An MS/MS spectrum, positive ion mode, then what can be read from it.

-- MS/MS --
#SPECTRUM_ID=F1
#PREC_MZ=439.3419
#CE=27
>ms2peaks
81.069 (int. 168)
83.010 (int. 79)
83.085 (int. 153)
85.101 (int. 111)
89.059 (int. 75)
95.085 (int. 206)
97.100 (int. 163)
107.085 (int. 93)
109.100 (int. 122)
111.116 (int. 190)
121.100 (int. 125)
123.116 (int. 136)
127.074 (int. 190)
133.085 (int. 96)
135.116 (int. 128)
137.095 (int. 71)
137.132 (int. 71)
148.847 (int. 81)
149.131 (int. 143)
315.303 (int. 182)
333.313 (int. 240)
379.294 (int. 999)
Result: Low-mass fragments fit 149.131 C11H17+, 137.132 C10H17+, 137.095 C9H13O+, 135.116 C10H15+, 133.085 C6H13O3+, 127.074 C7H11O2+, 123.116 C9H15+, 121.100 C9H13+, 111.116 C8H15+, 109.100 C8H13+, 107.085 C8H11+, 97.100 C7H13+, 95.085 C7H11+, 89.059 C4H9O2+, 85.101 C6H13+, 83.085 C6H11+, 81.069 C6H9+. The spectrum may be mixed. Elutes at 7.7 min.

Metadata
Organism: Helicoverpa armigera
Acquired on: Thermo Fusion Tribrid Orbitrap
Study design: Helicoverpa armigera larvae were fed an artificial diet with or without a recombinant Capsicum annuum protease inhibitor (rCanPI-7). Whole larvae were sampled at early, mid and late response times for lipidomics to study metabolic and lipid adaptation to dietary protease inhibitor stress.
Treatment: artificial diet (control)
Method: positive mode
Medium: artificial diet
Material: whole larvae
Time: late response (48 h)
Title: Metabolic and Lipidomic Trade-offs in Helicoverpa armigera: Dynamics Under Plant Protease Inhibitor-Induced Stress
